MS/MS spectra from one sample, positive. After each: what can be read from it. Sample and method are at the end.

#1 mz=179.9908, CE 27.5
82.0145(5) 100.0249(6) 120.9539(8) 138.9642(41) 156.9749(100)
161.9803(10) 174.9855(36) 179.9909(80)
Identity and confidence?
Likely inorganic or metal-containing ion.

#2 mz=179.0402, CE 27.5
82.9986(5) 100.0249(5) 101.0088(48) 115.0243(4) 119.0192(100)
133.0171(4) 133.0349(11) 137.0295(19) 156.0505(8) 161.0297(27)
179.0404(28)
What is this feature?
Precursor loses H2O to 161.0297, C2H2O to 137.0295, CH2O2 to 133.0349, C2H4O2 to 119.0192. No confident formula. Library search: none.

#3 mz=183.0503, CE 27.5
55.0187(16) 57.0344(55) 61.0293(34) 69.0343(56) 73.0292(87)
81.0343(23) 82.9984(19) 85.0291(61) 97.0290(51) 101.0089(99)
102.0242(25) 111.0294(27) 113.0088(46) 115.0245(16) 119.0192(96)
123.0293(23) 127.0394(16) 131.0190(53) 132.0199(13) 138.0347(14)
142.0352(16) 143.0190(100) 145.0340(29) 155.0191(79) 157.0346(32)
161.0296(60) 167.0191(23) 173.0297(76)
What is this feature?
Precursor loses C2H4 to 155.0191, C2H4O2 to 123.0293. No confident formula. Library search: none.

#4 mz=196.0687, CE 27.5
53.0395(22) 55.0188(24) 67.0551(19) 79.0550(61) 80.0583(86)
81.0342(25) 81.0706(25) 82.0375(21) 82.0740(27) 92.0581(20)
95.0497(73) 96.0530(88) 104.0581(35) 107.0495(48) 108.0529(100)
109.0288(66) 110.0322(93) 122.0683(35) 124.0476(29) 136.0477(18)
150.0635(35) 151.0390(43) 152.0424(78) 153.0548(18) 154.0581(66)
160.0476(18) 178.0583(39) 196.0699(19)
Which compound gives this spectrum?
Precursor loses H2O to 178.0583, C2H2O to 154.0581, CH2O2 to 150.0635, C2H2O3 to 122.0683. No confident formula. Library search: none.

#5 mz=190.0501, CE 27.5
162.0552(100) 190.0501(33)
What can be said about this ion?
Likely Kynurenic acid, O=C(O)c1cc(=O)c2ccccc2[nH]1 (C10H7NO3, [M+H]+). Likely class: Quinolines and derivatives.
Chance of each structure for C10H7NO3 [M+H]+: Kynurenic acid, O=C(O)c1cc(=O)c2ccccc2[nH]1 0.79; 8-hydroxy-2-quinolinecarboxylic acid, O=C(O)c1ccc2cccc(O)c2n1 0.05; none of these 0.16
Peaks: 190.0501 = C10H8NO3+ precursor; 162.0552 = C9H8NO2+

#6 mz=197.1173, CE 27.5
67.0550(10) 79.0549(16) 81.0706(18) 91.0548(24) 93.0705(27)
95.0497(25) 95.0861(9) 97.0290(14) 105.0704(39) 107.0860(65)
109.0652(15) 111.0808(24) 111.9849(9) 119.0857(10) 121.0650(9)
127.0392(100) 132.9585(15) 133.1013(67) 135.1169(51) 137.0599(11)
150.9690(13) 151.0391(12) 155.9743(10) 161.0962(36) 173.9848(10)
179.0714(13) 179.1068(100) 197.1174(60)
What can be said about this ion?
[M+H]+ of C11H16O3; best candidate, uncertain: Loliolide, CC1(C)CC(O)CC2(C)OC(=O)C=C12.
Chance of each structure for C11H16O3 [M+H]+: Loliolide, CC1(C)CC(O)CC2(C)OC(=O)C=C12 0.69; CC1C2CC(C1CO)C1C(=O)OCC21 0.05; none of these 0.26
Peaks: 197.1174 = C11H17O3+ precursor; 179.1068 = C11H15O2+; 161.0962 = C11H13O+; 137.0599 = C8H9O2+; 135.1169 = C10H15+; 133.1013 = C10H13+; 127.0392 = C6H7O3+; 121.0650 = C8H9O+; 119.0857 = C9H11+; 111.0808 = C7H11O+; 109.0652 = C7H9O+; 107.0860 = C8H11+; 105.0704 = C8H9+; 97.0290 = C5H5O2+; 95.0861 = C7H11+; 95.0497 = C6H7O+; 93.0705 = C7H9+; 91.0548 = C7H7+; 81.0706 = C6H9+; 79.0549 = C6H7+; 67.0550 = C5H7+

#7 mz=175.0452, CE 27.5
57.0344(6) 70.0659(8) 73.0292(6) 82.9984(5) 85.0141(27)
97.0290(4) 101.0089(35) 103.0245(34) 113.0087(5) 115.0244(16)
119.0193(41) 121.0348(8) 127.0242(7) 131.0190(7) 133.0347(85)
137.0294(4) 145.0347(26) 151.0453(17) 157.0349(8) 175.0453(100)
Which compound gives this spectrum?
Precursor loses CH2O to 145.0347, C2H2O to 133.0347, C2H4O2 to 115.0244. No confident formula. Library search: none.

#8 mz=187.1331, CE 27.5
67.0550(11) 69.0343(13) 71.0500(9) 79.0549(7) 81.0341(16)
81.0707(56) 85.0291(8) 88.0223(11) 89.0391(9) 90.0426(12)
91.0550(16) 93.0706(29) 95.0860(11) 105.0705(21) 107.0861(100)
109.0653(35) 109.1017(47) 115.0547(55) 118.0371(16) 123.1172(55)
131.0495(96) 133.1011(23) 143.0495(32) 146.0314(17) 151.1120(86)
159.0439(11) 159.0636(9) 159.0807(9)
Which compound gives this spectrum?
Likely formula C10H18O3 ([M+H]+, ion C10H19O3+).
Peaks: 151.1120 = C10H15O+; 133.1011 = C10H13+; 123.1172 = C9H15+; 109.1017 = C8H13+; 109.0653 = C7H9O+; 107.0861 = C8H11+; 105.0705 = C8H9+; 95.0860 = C7H11+; 93.0706 = C7H9+; 91.0550 = C7H7+; 89.0391 = C7H5+; 85.0291 = C4H5O2+; 81.0707 = C6H9+; 81.0341 = C5H5O+; 79.0549 = C6H7+; 71.0500 = C4H7O+; 69.0343 = C4H5O+; 67.0550 = C5H7+

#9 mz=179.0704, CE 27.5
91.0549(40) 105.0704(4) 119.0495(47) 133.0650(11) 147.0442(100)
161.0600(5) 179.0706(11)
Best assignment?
[M+H]+ of C10H10O3; best candidate, uncertain: Methyl 4-hydroxycinnamate, COC(=O)C=Cc1ccc(O)cc1.
Chance of each structure for C10H10O3 [M+H]+: Methyl 4-hydroxycinnamate, COC(=O)C=Cc1ccc(O)cc1 0.68; none of these 0.32
Peaks: 179.0706 = C10H11O3+ precursor; 161.0600 = C10H9O2+; 147.0442 = C9H7O2+; 133.0650 = C9H9O+; 119.0495 = C8H7O+; 105.0704 = C8H9+; 91.0549 = C7H7+

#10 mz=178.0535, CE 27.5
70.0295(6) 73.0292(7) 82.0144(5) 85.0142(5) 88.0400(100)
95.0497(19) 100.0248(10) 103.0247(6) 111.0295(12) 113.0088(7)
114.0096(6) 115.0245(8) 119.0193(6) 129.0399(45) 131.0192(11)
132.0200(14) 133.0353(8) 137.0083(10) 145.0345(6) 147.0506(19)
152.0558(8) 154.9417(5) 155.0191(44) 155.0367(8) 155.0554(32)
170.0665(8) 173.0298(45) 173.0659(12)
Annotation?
Likely formula C6H11NO3S ([M+H]+, ion C6H12NO3S+). Some main peaks are unassigned, so the spectrum may be mixed.

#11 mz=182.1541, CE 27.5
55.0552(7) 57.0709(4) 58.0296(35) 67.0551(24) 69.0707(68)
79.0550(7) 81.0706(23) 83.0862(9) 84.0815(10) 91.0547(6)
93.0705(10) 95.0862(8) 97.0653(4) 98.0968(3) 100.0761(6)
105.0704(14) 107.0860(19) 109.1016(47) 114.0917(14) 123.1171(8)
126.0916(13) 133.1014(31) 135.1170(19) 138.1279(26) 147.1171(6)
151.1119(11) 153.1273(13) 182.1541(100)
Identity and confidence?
Likely formula C11H19NO ([M+H]+, ion C11H20NO+).
Peaks: 182.1541 = C11H20NO+ precursor; 153.1273 = C10H17O+; 151.1119 = C10H15O+; 147.1171 = C11H15+; 138.1279 = C9H16N+; 135.1170 = C10H15+; 133.1014 = C10H13+; 126.0916 = C7H12NO+; 123.1171 = C9H15+; 114.0917 = C6H12NO+; 109.1016 = C8H13+; 107.0860 = C8H11+; 105.0704 = C8H9+; 100.0761 = C5H10NO+; 98.0968 = C6H12N+; 97.0653 = C6H9O+; 95.0862 = C7H11+; 93.0705 = C7H9+; 91.0547 = C7H7+; 84.0815 = C5H10N+; 83.0862 = C6H11+; 81.0706 = C6H9+; 79.0550 = C6H7+; 69.0707 = C5H9+; 67.0551 = C5H7+; 58.0296 = C2H4NO+; 57.0709 = C4H9+; 55.0552 = C4H7+

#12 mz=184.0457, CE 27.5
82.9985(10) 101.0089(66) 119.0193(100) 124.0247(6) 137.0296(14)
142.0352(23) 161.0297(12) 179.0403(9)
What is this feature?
Likely magnesium adduct ion: MgC6H10NO4+.

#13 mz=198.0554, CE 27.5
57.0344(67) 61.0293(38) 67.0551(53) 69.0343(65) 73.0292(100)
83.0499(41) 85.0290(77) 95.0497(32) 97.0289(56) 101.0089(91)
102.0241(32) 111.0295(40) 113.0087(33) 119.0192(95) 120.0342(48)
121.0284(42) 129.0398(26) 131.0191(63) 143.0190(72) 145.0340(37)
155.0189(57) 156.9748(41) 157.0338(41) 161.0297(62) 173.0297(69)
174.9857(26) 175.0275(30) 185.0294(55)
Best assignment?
No confident formula. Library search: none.

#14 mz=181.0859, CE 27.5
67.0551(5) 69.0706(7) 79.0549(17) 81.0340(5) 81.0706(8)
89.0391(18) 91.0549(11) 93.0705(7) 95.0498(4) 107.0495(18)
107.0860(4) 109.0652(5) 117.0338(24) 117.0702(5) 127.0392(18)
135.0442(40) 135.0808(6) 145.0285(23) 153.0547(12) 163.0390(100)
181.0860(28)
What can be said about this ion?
Likely formula C10H12O3 ([M+H]+, ion C10H13O3+).
Peaks: 181.0860 = C10H13O3+ precursor; 153.0547 = C8H9O3+; 135.0808 = C9H11O+; 135.0442 = C8H7O2+; 127.0392 = C6H7O3+; 117.0702 = C9H9+; 117.0338 = C8H5O+; 109.0652 = C7H9O+; 107.0860 = C8H11+; 107.0495 = C7H7O+; 95.0498 = C6H7O+; 93.0705 = C7H9+; 91.0549 = C7H7+; 89.0391 = C7H5+; 81.0706 = C6H9+; 81.0340 = C5H5O+; 79.0549 = C6H7+; 69.0706 = C5H9+; 67.0551 = C5H7+

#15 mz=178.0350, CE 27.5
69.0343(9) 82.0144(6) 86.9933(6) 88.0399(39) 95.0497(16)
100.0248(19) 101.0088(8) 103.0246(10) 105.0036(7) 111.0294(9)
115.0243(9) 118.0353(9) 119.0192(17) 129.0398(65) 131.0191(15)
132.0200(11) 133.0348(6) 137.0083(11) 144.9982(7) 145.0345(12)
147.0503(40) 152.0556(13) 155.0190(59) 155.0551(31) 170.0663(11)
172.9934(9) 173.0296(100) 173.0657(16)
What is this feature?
Low-mass fragments fit 88.0399 C3H6NO2+. No confident formula. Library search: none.

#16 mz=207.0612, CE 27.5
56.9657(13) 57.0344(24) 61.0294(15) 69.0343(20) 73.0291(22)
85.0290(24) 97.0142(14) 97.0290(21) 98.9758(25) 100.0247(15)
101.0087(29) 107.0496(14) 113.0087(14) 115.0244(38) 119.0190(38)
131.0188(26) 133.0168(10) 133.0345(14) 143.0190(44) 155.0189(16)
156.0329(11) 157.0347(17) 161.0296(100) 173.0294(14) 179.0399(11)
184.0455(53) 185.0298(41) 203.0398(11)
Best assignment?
Low-mass fragments fit 107.0496 C7H7O+, 73.0291 C3H5O2+. No confident formula. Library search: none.

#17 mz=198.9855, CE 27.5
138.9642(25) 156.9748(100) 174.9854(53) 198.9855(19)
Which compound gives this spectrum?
Likely inorganic or metal-containing ion.

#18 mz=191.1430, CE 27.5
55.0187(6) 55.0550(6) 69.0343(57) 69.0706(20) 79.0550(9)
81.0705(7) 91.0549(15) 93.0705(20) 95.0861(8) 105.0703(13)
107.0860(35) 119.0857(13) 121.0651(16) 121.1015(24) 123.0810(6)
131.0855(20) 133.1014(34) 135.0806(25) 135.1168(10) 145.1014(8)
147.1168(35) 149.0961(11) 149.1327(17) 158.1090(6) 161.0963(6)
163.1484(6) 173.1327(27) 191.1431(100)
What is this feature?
Likely formula C13H18O ([M+H]+, ion C13H19O+).
Chance of each structure for C13H18O [M+H]+: 4-[(E)-but-2-enylidene]-3,5,5-trimethylcyclohex-2-en-1-one, CC=CC=C1C(C)=CC(=O)CC1(C)C 0.28; Damascenone, CC=CC(=O)C1=C(C)C=CCC1(C)C 0.26; 1,5,9-trimethylbicyclo[4.3.1]deca-4,8-dien-3-one, CC1=CC(=O)CC2(C)CC1CC=C2C 0.04; 4,8,8a-trimethyl-1,4a,5,6-tetrahydronaphthalen-2-one, CC1=CC(=O)CC2(C)C(C)=CCCC12 0.04; 5,5,7-trimethyl-3,4,4a,6-tetrahydronaphthalen-2-one, CC1=CC2=CC(=O)CCC2C(C)(C)C1 0.03; none of these 0.35
Peaks: 191.1431 = C13H19O+ precursor; 173.1327 = C13H17+; 163.1484 = C12H19+; 161.0963 = C11H13O+; 158.1090 = C12H14+•; 149.1327 = C11H17+; 149.0961 = C10H13O+; 147.1168 = C11H15+; 145.1014 = C11H13+; 135.1168 = C10H15+; 135.0806 = C9H11O+; 133.1014 = C10H13+; 131.0855 = C10H11+; 123.0810 = C8H11O+; 121.1015 = C9H13+; 121.0651 = C8H9O+; 119.0857 = C9H11+; 107.0860 = C8H11+; 105.0703 = C8H9+; 95.0861 = C7H11+; 93.0705 = C7H9+; 91.0549 = C7H7+; 81.0705 = C6H9+; 79.0550 = C6H7+; 69.0706 = C5H9+; 69.0343 = C4H5O+; 55.0550 = C4H7+; 55.0187 = C3H3O+

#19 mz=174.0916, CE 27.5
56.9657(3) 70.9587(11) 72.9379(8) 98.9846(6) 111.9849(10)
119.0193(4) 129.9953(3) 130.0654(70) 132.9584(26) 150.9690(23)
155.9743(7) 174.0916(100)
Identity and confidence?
Best ion formula, uncertain: C11H12NO+.

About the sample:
Source given for the study: Nyssa sinensis
Mass spectrometer: Q Exactive
Study: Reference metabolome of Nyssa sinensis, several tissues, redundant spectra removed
